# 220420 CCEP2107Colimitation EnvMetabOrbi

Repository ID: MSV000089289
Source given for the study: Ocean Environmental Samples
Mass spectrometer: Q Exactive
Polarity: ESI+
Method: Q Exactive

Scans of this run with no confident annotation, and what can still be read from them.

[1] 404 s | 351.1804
95.0492	48	C6H7O+
107.0856	46	C8H11+
109.0649	49	C7H9O+
119.0856	54	C9H11+
145.1012	49
157.1012	48	C12H13+
159.1169	52	C12H15+
161.0963	42	C11H13O+
165.0911	51	C10H13O2+
173.0810	60	C8H13O4+
174.0844	70
188.0999	46
227.1432	42	C16H19O+
245.1538	44	C16H21O2+
269.1537	42	C18H21O2+ (CH6O4 lost)
273.1483	45	C17H21O3+ (C2H6O3 lost)
287.1643	68	C18H23O3+ (CH2O2 + H2O lost)
305.1752	40	C18H25O4+ (CH2O2 lost)
315.1592	65	C19H23O4+ (2 H2O lost)
333.1696	93	C19H25O5+ (H2O lost)
334.1713	63
351.1798	100	C19H27O6+ precursor
Likely formula C19H26O6 ([M+H]+, ion C19H27O6+).

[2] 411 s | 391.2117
81.0702	3
93.0700	3
95.0493	5	C6H7O+
95.0856	3
105.0701	3
107.0855	4	C8H11+
109.0650	4
119.0856	3
121.0649	6	C8H9O+
123.0806	4
131.0856	4
145.1013	3
147.0808	3
149.0235	100	C8H5O3+
149.0963	4	C10H13O+
167.0341	7	C8H7O4+
169.0860	4
177.0915	3
217.1229	3
355.1912	4	C22H27O4+ (2 H2O lost)
373.2035	6
391.2123	10	C22H31O6+ precursor
The ion is C22H31O6+. A better scan would help confirm this.

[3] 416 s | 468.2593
93.0700	64	C7H9+
95.0492	81	C6H7O+
95.0856	62	C7H11+
99.0441	83	C5H7O2+
107.0855	67	C8H11+
109.0650	62	C7H9O+
109.1012	55	C8H13+
119.0855	61	C9H11+
121.1013	56
123.0805	57	C8H11O+
135.0805	75
149.0965	57	C10H13O+
341.1770	53
369.2076	62
387.1762	60
387.2213	61
397.2023	68	C24H29O5+ (H9NO3 lost)
405.1873	63
415.1742	54
415.2157	86
433.1857	97
433.2355	100
Likely formula C24H34O8 ([M+NH4]+, ion C24H38NO8+).

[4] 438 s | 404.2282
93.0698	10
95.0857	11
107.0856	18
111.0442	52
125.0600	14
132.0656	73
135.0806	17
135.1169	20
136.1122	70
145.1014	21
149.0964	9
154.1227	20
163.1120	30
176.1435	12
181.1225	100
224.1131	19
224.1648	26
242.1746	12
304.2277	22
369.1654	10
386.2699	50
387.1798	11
Formula candidates: C19H34NO8+ 0.69. Under C19H34NO8+: assigned ions: 242.1746 C13H24NO3+, 224.1648 C13H22NO2+, 224.1131 C8H18NO6+, 181.1225 C11H17O2+, 176.1435 C12H18N+, 163.1120 C11H15O+, 154.1227 C9H16NO+, 149.0964 C10H13O+, 135.1169 C10H15+, 125.0600 C7H9O2+, 111.0442 C6H7O2+, 107.0856 C8H11+, 95.0857 C7H11+, 93.0698 C7H9+. Mass differences fit C6H10O5 to 242.1746, C6H12O6 to 224.1648.

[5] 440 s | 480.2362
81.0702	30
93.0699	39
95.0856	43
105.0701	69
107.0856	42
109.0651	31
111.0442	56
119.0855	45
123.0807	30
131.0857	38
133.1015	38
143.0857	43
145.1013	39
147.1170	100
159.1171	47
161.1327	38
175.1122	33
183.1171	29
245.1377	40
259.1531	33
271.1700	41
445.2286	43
Fragments with one fitting formula: 161.1327 C12H17+, 159.1171 C12H15+, 147.1170 C11H15+, 143.0857 C11H11+, 131.0857 C10H11+, 123.0807 C8H11O+, 119.0855 C9H11+, 111.0442 C6H7O2+, 109.0651 C7H9O+, 107.0856 C8H11+, 105.0701 C8H9+, 95.0856 C7H11+, 93.0699 C7H9+, 81.0702 C6H9+.

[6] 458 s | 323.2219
81.0702	29	C6H9+
85.0650	28	C5H9O+
93.0699	24	C7H9+
95.0493	100	C6H7O+
95.0856	29	C7H11+
97.0648	30	C6H9O+
99.0442	63	C5H7O2+
105.0700	24	C8H9+
107.0856	38	C8H11+
121.1013	24
123.0806	26	C8H11O+
131.0856	22	C10H11+
133.1012	21
141.0910	21	C8H13O2+
145.1013	24
147.1169	24	C11H15+
149.0963	25	C10H13O+
245.1172	21
259.1695	29	C17H23O2+ (C2H8O2 lost)
287.1643	27
305.1749	43
305.2115	29	C19H29O3+ (H2O lost)
Likely formula C19H30O4 ([M+H]+, ion C19H31O4+).

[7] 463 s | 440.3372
81.0701	13	C6H9+
93.0702	12	C7H9+
95.0492	15	C6H7O+
95.0857	18	C7H11+
97.0651	11	C6H9O+
107.0857	17	C8H11+
109.0648	10	C7H9O+
109.1013	15	C8H13+
119.0857	14	C9H11+
121.1015	15
133.1012	13
135.0805	10
137.0960	16	C9H13O+
145.1016	11
147.1172	11	C11H15+
159.1171	11	C12H15+
238.1801	12	C14H24NO2+
345.1696	11
359.1851	15
387.2209	14
405.1861	20
440.3372	100	C25H46NO5+ precursor
Ion formula probably C25H46NO5+.

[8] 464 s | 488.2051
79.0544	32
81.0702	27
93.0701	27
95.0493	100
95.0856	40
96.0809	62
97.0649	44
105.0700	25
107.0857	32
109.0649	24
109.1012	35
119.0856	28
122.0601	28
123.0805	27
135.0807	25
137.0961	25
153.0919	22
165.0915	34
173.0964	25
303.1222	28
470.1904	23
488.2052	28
Formula candidates: C22H35NO9P+ 0.18. Fragments with one fitting formula: 165.0915 C10H13O2+, 137.0961 C9H13O+, 123.0805 C8H11O+, 122.0601 C7H8NO+, 119.0856 C9H11+, 109.1012 C8H13+, 109.0649 C7H9O+, 107.0857 C8H11+, 105.0700 C8H9+, 97.0649 C6H9O+, 96.0809 C6H10N+, 95.0856 C7H11+, 95.0493 C6H7O+, 93.0701 C7H9+, 81.0702 C6H9+, 79.0544 C6H7+.

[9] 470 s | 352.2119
83.0494	17	C5H7O+
107.0856	23	C8H11+
119.0858	29	C9H11+
135.0806	16
159.1170	20	C12H15+
161.0961	16	C11H13O+
163.0756	47	C10H11O2+
171.1170	16	C13H15+
243.1382	20	C16H19O2+
257.1537	16	C17H21O2+ (C2H9NO3 lost)
271.1333	25	C17H19O3+ (C2H11NO2 lost)
271.1694	41	C18H23O2+ (CH7NO3 lost)
289.1440	24	C17H21O4+ (C2H9NO lost)
289.1800	46	C18H25O3+ (CH5NO2 lost)
299.1644	39	C19H23O3+ (2 H2O + NH3 lost)
299.2007	16
317.1383	100
317.1750	94	C19H25O4+ (H2O + NH3 lost)
317.2126	20
335.1487	71
335.1857	82	C19H27O5+ (NH3 lost)
352.2167	24
Likely formula C19H26O5 ([M+NH4]+, ion C19H30NO5+).

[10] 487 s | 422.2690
95.0493	1
107.0492	1	C7H7O+
135.0806	11
146.0960	1
158.0966	5	C11H12N+
172.1118	1	C12H14N+
179.1069	15	C11H15O2+
186.1276	1	C13H16N+
187.1357	4	C13H17N+•
223.1331	11	C13H19O3+
263.2567	1
267.1590	1
268.2055	1
272.1649	5	C17H22NO2+
340.1923	1
354.2433	7	C23H32NO2+ (C4H4O lost)
369.2063	1
387.1726	1
387.2237	1
405.1863	1
420.2530	1
422.2694	100	C27H36NO3+ precursor
Ion formula probably C27H36NO3+.

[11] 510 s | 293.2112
81.0701	39	C6H9+
85.0650	49	C5H9O+
93.0700	39	C7H9+
95.0856	58	C7H11+
105.0700	38	C8H9+
107.0856	56	C8H11+
109.0649	37	C7H9O+
119.0857	49	C9H11+
121.1012	35
133.1013	47
135.0806	37
137.0964	37	C9H13O+
145.1014	42
149.0963	42	C10H13O+
159.1169	47	C12H15+
173.1328	46	C13H17+
175.1121	39	C12H15O+
219.1378	60	C14H19O2+ (C4H10O lost)
233.1539	38	C15H21O2+ (C3H8O lost)
275.1644	79
275.2007	76	C18H27O2+ (H2O lost)
293.2111	100	C18H29O3+ precursor
Likely formula C18H28O3 ([M+H]+, ion C18H29O3+).

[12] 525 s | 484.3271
81.0701	9	C6H9+
95.0492	8	C6H7O+
95.0855	16	C7H11+
99.0442	9	C5H7O2+
101.0598	100	C5H9O2+
107.0857	11	C8H11+
109.0652	9	C7H9O+
109.1014	16	C8H13+
119.0855	9	C9H11+
131.0701	8	C6H11O3+
133.1012	10
135.0806	8
137.0961	11	C9H13O+
149.0960	10	C10H13O+
151.0757	10	C9H11O2+
169.0860	12	C9H13O3+
195.1015	10	C11H15O3+
213.1122	12	C11H17O4+
312.2598	8
385.2375	11	C24H33O4+ (C2H13NO3 lost)
403.2506	22
440.2411	17
Ion formula probably C26H46NO7+.

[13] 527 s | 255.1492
81.0701	3
93.0700	3
95.0856	4	C7H11+
107.0858	4	C8H11+
109.1015	3	C8H13+
119.0856	3	C9H11+
121.1013	4
123.0804	3
125.0961	2
134.0602	73	C8H8NO+
135.0804	3
135.1168	3	C10H15+
137.0959	4	C9H13O+
145.1016	2
148.0758	54	C9H10NO+
153.1275	2
159.1171	3	C12H15+ (C4H4N2O lost)
163.1118	3	C11H15O+ (C5H4N2 lost)
177.1275	3	C12H17O+ (C4H2N2 lost)
223.1338	7
240.1263	5
255.1506	100	C16H19N2O+ precursor
Tentatively N,N-dimethyl-4-[4-(methylamino)benzoyl]aniline, CNc1ccc(C(=O)c2ccc(N(C)C)cc2)cc1 (C16H18N2O, [M+H]+). Class: Benzene and substituted derivatives.
Candidates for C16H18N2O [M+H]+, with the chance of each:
  N,N-dimethyl-4-[4-(methylamino)benzoyl]aniline, CNc1ccc(C(=O)c2ccc(N(C)C)cc2)cc1, p=0.60
  not listed, p=0.40

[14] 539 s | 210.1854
81.0702	13	C6H9+
83.0858	6	C6H11+
84.0809	2	C5H10N+
91.0543	2	C7H7+
93.0702	4	C7H9+
95.0856	15	C7H11+
97.1012	2	C7H13+
98.0966	2	C6H12N+
100.1120	2	C6H14N+
107.0858	3	C8H11+
109.1014	7	C8H13+
119.0857	2
121.1010	4
125.1076	3
133.1012	4
139.1231	21
163.1480	3	C12H19+ (CH5NO lost)
167.1544	12
175.1484	3	C13H19+ (H2O + NH3 lost)
182.1904	2	C12H24N+ (CO lost)
192.1742	3	C13H22N+ (H2O lost)
210.1854	100	C13H24NO+ precursor
The ion is C13H24NO+.

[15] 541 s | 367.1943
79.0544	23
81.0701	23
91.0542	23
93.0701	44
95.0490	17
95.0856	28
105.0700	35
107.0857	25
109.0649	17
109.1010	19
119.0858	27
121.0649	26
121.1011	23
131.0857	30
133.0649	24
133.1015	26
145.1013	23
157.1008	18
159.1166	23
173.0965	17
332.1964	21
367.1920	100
Formula candidates: C20H31O4S+ 0.74. Top candidate: [M+H]+ of C20H30O4S. Under C20H31O4S+: main product ions: 173.0965 C12H13O+, 159.1166 C12H15+, 157.1008 C12H13+, 133.0649 C9H9O+, 131.0857 C10H11+, 121.0649 C8H9O+, 119.0858 C9H11+, 109.1010 C8H13+, 109.0649 C7H9O+, 107.0857 C8H11+, 105.0700 C8H9+, 95.0856 C7H11+, 95.0490 C6H7O+, 93.0701 C7H9+, 91.0542 C7H7+, 81.0701 C6H9+, 79.0544 C6H7+.
